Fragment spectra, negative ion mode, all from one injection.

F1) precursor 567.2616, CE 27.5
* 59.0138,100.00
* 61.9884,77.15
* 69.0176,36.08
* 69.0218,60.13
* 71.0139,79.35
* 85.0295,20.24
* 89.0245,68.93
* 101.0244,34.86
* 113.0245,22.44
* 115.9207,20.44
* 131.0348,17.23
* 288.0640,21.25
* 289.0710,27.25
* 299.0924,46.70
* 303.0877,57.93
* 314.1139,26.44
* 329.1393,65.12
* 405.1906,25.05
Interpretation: Fragments with one fitting formula: 113.0245 C5H5O3-, 101.0244 C4H5O3-, 89.0245 C3H5O3-, 85.0295 C4H5O2-, 71.0139 C3H3O2-, 59.0138 C2H3O2-. Possible markers: 113.0245 (hexuronic acid or hexose fragment), 89.0245 (lactate).

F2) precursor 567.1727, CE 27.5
* 59.0138,5.60 "C2H3O2-"
* 81.0346,9.40 "C5H5O-"
* 83.0138,4.20 "C4H3O2-"
* 89.0246,6.00 "C3H5O3-"
* 93.0347,7.10 "C6H5O-"
* 119.0504,10.00 "C8H7O-"
* 123.0454,33.01 "C7H7O2-"
* 125.0246,29.81 "C6H5O3-"
* 149.0246,3.90
* 151.0040,3.30
* 167.0350,87.60 "C8H7O4-"
* 179.0350,8.10 "C9H7O4-"
* 273.0770,100.00 "C15H13O5-"
* 274.0807,4.90
* 311.0929,3.30
* 341.1393,3.10
* 419.1192,3.40
* 567.1713,22.90 "C26H31O14- (precursor)"
Interpretation: [M-H]- of C26H32O14; a weak lead is O=C(CCc1ccc(O)cc1)c1c(O)cc(O)cc1OC1OC(CO)C(O)C(O)C1OC1OCC(O)C(O)C1O or something close to it.

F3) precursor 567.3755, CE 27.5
* 57.0345,3.60
* 59.0138,52.49 "C2H3O2-"
* 61.9883,43.80
* 71.0138,32.30 "C3H3O2-"
* 73.0295,12.10 "C3H5O2-"
* 83.0141,4.10 "C4H3O2-"
* 85.0296,19.60 "C4H5O2-"
* 87.0089,5.70 "C3H3O3-"
* 89.0246,9.70 "C3H5O3-"
* 95.0141,4.30 "C5H3O2-"
* 99.0090,3.80
* 101.0246,24.40 "C4H5O3-"
* 113.0245,14.60 "C5H5O3-"
* 161.0454,14.20 "C6H9O5-"
* 345.3009,6.60 "C20H41O4-"
* 507.3545,100.00 "C26H51O9- loss of C2H4O2"
* 508.3559,10.60
* 531.2238,4.60
Interpretation: Best ion formula, uncertain: C28H55O11-.

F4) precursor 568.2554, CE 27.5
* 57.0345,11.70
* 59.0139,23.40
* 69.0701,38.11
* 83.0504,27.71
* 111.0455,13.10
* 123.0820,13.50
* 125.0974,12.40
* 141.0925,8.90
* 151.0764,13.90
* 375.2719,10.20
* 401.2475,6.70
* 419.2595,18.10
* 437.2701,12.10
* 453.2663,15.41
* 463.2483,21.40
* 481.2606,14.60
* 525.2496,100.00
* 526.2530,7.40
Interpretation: Losses from the precursor: HNCO to 525.2496. Fragments with one fitting formula: 141.0925 C8H13O2-, 125.0974 C8H13O-, 123.0820 C8H11O-, 111.0455 C6H7O2-, 83.0504 C5H7O-, 59.0139 C2H3O2-, 57.0345 C3H5O-.

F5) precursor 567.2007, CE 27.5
* 59.0139,100.00 "C2H3O2-"
* 69.0345,19.20 "C4H5O-"
* 69.0395,37.30
* 83.0503,75.68 "C5H7O-"
* 97.0297,33.40 "C5H5O2-"
* 109.0663,9.00 "C7H9O-"
* 113.0247,16.70 "C5H5O3-"
* 127.0403,47.71 "C6H7O3-"
* 137.0607,12.50 "C8H9O2-"
* 153.0557,22.80 "C8H9O3-"
* 309.1869,9.10 "C21H25O2-"
* 369.1710,13.20 "C22H25O5- loss of C6H11ClO5"
* 445.2353,12.20
* 463.2486,12.20
* 489.2288,14.40
* 507.2383,31.10
* 525.2487,70.21
* 567.1946,19.10 "C28H36ClO10- (precursor)"
Interpretation: Best ion formula, uncertain: C28H36ClO10-.

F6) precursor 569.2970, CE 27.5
* 97.0294,15.60 "C5H5O2-"
* 111.0452,13.10 "C6H7O2-"
* 113.0608,11.90 "C6H9O2-"
* 122.0374,12.00 "C7H6O2-•"
* 125.0608,14.20 "C7H9O2-"
* 138.0692,13.90 "C8H10O2-•"
* 139.0766,39.60 "C8H11O2-"
* 151.0766,100.00 "C9H11O2-"
* 152.0479,12.00 "C8H8O3-•"
* 152.0844,39.60 "C9H12O2-•"
* 153.0923,24.00 "C9H13O2-"
* 201.1288,24.80 "C14H17O-"
* 203.1078,13.20 "C13H15O2-"
* 204.1158,40.99 "C13H16O2-•"
* 219.1392,77.69 "C14H19O2-"
* 263.1292,86.38 "C15H19O4-"
* 371.2442,40.99 "C20H35O6- loss of C9H10O5"
* 533.2422,11.40
Interpretation: Best ion formula, uncertain: C29H45O11-.

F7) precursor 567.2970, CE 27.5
* 59.0138,100.00 "C2H3O2-"
* 61.9882,3.20
* 121.0655,2.40
* 531.1196,3.80
* 532.1095,2.70
* 567.2934,3.80 "C33H43O8- (precursor)"
Interpretation: [M-H]- of C33H44O8; best candidate, uncertain: helvolic acid, CC(=O)OC1CC2(C)C(CCC3C4(C)C=CC(=O)C(C)C4C(OC(C)=O)C(=O)C32C)C1=C(CCC=C(C)C)C(=O)O.
Structure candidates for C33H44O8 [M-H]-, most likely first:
helvolic acid, CC(=O)OC1CC2(C)C(CCC3C4(C)C=CC(=O)C(C)C4C(OC(C)=O)C(=O)C32C)C1=C(CCC=C(C)C)C(=O)O: 56%
other: 44%

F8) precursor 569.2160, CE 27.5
* 69.0353,100.00 "C4H5O-"
* 80.0085,11.10
* 109.1441,11.40
* 533.2414,12.90 "C28H37O10- loss of HCl"
* 569.2098,45.80
Interpretation: Best ion formula, uncertain: C28H38ClO10-.
Structure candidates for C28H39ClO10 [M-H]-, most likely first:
CC1C=CC=CC=CC=CC(O)CC2OC(O)(CC(O)CC(O)C(Cl)C=CC(=O)OC1C)CC(O)C2C(=O)O: 16%
other: 84%

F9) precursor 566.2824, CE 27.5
* 59.0139,41.70 "C2H3O2-"
* 71.0138,66.89 "C3H3O2-"
* 73.0295,16.39 "C3H5O2-"
* 85.0296,22.09 "C4H5O2-"
* 89.0245,42.70 "C3H5O3-"
* 96.9600,16.00
* 101.0245,40.60 "C4H5O3-"
* 113.0246,25.39 "C5H5O3-"
* 125.0245,9.70 "C6H5O3-"
* 131.0354,28.49 "C5H7O4-"
* 149.0462,17.70 "C5H9O5-"
* 161.0458,36.11 "C6H9O5-"
* 191.0563,9.10 "C7H11O6-"
* 389.2177,18.80 "C19H33O8- loss of C6H11NO5"
* 391.2343,100.00 "C19H35O8- loss of C6H9NO5"
* 392.2375,9.00
* 521.2595,25.00
* 523.2747,70.90
Interpretation: Best ion formula, uncertain: C25H44NO13-.

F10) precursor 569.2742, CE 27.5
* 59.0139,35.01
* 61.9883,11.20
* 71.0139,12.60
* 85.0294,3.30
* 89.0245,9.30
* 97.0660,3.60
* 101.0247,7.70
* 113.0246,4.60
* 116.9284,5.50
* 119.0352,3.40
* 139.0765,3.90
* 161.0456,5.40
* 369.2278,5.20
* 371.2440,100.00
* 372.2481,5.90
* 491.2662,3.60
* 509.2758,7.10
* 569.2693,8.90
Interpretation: Fragments with one fitting formula: 161.0456 C6H9O5-, 101.0247 C4H5O3-, 89.0245 C3H5O3-, 71.0139 C3H3O2-, 59.0139 C2H3O2-. Candidate ion formulas, none certain: C32H41O9- (86% of fragment height).

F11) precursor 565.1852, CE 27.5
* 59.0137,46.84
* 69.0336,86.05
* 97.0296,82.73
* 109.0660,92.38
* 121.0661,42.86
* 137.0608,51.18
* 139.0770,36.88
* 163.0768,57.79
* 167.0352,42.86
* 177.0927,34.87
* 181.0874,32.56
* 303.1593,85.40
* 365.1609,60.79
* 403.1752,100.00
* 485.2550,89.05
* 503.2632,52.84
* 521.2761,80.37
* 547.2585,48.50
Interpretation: Fragments with one fitting formula: 139.0770 C8H11O2-, 121.0661 C8H9O-, 109.0660 C7H9O-, 97.0296 C5H5O2-, 59.0137 C2H3O2-.

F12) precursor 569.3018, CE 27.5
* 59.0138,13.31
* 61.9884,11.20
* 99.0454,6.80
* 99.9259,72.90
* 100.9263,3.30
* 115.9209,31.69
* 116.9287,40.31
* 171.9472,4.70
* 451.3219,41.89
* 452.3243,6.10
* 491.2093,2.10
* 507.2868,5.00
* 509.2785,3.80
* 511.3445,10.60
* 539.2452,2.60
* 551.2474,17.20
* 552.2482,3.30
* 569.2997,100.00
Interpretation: Fragments with one fitting formula: 99.0454 C5H7O2-, 59.0138 C2H3O2-.

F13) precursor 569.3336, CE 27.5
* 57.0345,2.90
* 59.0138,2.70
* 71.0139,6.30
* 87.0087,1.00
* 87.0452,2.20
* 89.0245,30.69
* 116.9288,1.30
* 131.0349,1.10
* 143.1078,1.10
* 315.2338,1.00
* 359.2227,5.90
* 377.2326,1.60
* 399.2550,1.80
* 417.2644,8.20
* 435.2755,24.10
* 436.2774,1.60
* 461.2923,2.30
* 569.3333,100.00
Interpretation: Fragments with one fitting formula: 89.0245 C3H5O3-, 87.0452 C4H7O2-, 71.0139 C3H3O2-, 59.0138 C2H3O2-, 57.0345 C3H5O-. Possible markers: 89.0245 (lactate). Candidate ion formulas, none certain: C31H45N4O6- (92% of fragment height).

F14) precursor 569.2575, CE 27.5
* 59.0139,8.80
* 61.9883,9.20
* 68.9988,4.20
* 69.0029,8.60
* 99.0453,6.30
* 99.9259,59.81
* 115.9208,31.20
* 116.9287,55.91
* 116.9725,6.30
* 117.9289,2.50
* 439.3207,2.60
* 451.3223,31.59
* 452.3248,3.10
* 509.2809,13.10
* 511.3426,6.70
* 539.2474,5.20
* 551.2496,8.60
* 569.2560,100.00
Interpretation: Fragments with one fitting formula: 99.0453 C5H7O2-, 59.0139 C2H3O2-.

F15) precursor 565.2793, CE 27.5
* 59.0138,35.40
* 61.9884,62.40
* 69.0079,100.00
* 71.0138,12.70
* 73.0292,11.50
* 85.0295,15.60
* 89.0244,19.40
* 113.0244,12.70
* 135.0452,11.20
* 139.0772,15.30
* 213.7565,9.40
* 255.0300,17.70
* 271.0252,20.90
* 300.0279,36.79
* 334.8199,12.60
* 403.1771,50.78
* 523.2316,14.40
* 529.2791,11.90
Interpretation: Fragments with one fitting formula: 139.0772 C8H11O2-, 113.0244 C5H5O3-, 89.0244 C3H5O3-, 85.0295 C4H5O2-, 73.0292 C3H5O2-, 71.0138 C3H3O2-, 59.0138 C2H3O2-. Possible markers: 89.0244 (lactate).

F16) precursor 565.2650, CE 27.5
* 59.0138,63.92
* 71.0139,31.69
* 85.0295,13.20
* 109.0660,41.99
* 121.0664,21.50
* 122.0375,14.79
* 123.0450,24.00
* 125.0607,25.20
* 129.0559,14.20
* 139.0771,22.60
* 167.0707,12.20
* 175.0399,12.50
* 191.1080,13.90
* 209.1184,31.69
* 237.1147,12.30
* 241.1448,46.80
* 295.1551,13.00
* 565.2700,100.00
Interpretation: Fragments with one fitting formula: 139.0771 C8H11O2-, 129.0559 C6H9O3-, 125.0607 C7H9O2-, 123.0450 C7H7O2-, 121.0664 C8H9O-, 109.0660 C7H9O-, 85.0295 C4H5O2-, 71.0139 C3H3O2-, 59.0138 C2H3O2-.

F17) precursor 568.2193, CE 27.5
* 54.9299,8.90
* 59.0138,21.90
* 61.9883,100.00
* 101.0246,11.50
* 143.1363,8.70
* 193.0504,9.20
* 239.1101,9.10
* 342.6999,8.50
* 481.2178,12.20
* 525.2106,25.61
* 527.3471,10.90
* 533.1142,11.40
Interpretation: Fragments with one fitting formula: 101.0246 C4H5O3-, 59.0138 C2H3O2-.

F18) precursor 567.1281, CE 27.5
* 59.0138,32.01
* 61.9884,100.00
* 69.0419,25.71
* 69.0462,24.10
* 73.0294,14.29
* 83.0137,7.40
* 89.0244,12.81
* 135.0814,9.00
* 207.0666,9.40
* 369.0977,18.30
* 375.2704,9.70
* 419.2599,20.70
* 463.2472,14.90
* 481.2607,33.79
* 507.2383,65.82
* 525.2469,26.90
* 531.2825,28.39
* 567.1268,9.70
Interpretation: Fragments with one fitting formula: 135.0814 C9H11O-, 89.0244 C3H5O3-, 83.0137 C4H3O2-, 73.0294 C3H5O2-, 69.0462 C3H5N2-, 59.0138 C2H3O2-.

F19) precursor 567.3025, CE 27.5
* 55.0188,3.70
* 59.0138,83.69 "C2H3O2-"
* 61.9884,5.50
* 71.0139,39.60 "C3H3O2-"
* 73.0294,14.10 "C3H5O2-"
* 83.0139,6.80 "C4H3O2-"
* 85.0295,23.00 "C4H5O2-"
* 89.0244,5.10 "C3H5O3-"
* 99.0090,6.50 "C4H3O3-"
* 101.0245,37.89 "C4H5O3-"
* 113.0245,19.70 "C5H5O3-"
* 131.0351,54.39 "C5H7O4-"
* 153.0193,4.00 "C7H5O4-"
* 159.0301,3.50
* 161.0458,21.00 "C6H9O5-"
* 375.2389,100.00 "C19H35O7- loss of C7H12O6"
* 376.2435,6.00
* 507.2812,23.50 "C24H43O11- loss of C2H4O2"
Interpretation: Likely formula C24H44O11 ([M+CH3COO]-, ion C26H47O13-).

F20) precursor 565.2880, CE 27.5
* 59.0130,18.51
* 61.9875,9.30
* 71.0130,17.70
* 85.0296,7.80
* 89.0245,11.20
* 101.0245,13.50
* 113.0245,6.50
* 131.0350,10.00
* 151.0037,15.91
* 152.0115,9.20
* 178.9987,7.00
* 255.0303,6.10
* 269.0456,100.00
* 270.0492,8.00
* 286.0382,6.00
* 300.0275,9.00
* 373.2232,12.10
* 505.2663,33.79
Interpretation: Fragments with one fitting formula: 131.0350 C5H7O4-, 113.0245 C5H5O3-, 101.0245 C4H5O3-, 89.0245 C3H5O3-, 85.0296 C4H5O2-. Candidate ion formulas, none certain: C27H41N4O9- (96% of fragment height).

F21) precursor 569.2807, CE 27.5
* 59.0138,55.32 "C2H3O2-"
* 61.9884,86.18
* 69.0794,6.20
* 71.0138,7.70 "C3H3O2-"
* 73.0293,3.10
* 85.0294,4.80 "C4H5O2-"
* 87.0452,100.00 "C4H7O2-"
* 89.0246,3.20
* 99.0088,2.50
* 101.0245,7.20 "C4H5O3-"
* 113.0243,3.60
* 131.0351,7.00 "C5H7O4-"
* 161.0456,2.50
* 305.1962,2.80
* 377.2179,16.70 "C18H33O8- loss of C7H12O6"
* 437.2407,3.40
* 491.2445,3.00
* 509.2577,14.70
Interpretation: Best ion formula, uncertain: C25H45O14-.

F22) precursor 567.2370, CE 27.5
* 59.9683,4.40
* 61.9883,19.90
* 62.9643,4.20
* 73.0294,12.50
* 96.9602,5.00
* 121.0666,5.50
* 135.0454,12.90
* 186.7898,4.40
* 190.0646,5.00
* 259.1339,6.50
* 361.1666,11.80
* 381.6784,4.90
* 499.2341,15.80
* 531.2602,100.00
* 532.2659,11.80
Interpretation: Losses from the precursor: HCl to 531.2602. Fragments with one fitting formula: 121.0666 C8H9O-, 73.0294 C3H5O2-.

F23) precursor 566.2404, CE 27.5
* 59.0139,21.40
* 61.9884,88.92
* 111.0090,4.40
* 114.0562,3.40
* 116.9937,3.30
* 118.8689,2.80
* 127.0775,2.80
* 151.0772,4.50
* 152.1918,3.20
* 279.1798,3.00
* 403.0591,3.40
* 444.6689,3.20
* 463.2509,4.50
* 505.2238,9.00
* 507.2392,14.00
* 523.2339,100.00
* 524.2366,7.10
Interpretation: Candidate ion formulas, none certain: C31H36NO9- (68% of fragment height). Assuming C31H36NO9-: fragments: 523.2339 C30H35O8-, 507.2392 C30H35O7-, 505.2238 C30H33O7-, 463.2509 C29H35O5-, 151.0772 C9H11O2-, 111.0090 C5H3O3-, 59.0139 C2H3O2-.

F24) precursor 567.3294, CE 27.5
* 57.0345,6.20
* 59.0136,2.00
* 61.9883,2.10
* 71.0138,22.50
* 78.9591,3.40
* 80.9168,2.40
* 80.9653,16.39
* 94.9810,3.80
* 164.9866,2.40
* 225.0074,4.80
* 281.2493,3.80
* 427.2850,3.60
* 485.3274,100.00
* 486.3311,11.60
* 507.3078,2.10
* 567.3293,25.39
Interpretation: Fragments with one fitting formula: 71.0138 C3H3O2-, 57.0345 C3H5O-.

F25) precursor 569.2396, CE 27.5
* 59.0138,53.22 "C2H3O2-"
* 61.9884,20.80
* 121.0300,13.90 "C7H5O2-"
* 149.0246,50.00 "C8H5O3-"
* 164.0482,7.50
* 269.0819,11.40 "C16H13O4-"
* 283.0977,7.50 "C17H15O4-"
* 297.1140,19.80 "C18H17O4-"
* 299.0928,6.80 "C17H15O5-"
* 311.0925,6.80 "C18H15O5-"
* 314.1156,15.41 "C18H18O5-•"
* 329.1391,30.59 "C19H21O5-"
* 341.1395,17.90 "C20H21O5-"
* 431.1501,6.50
* 477.1922,36.79 "C28H29O7- loss of C3H8O3"
* 507.2031,100.00 "C29H31O8- loss of C2H6O2"
* 508.2038,13.20
* 509.2537,10.30
Interpretation: Best ion formula, uncertain: C31H37O10-.

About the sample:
Organism listed for the study: Schisandra chinensis
Instrument: Q Exactive
Data set: Reference metabolome of Schisandra chinensis, several tissues, redundant spectra removed
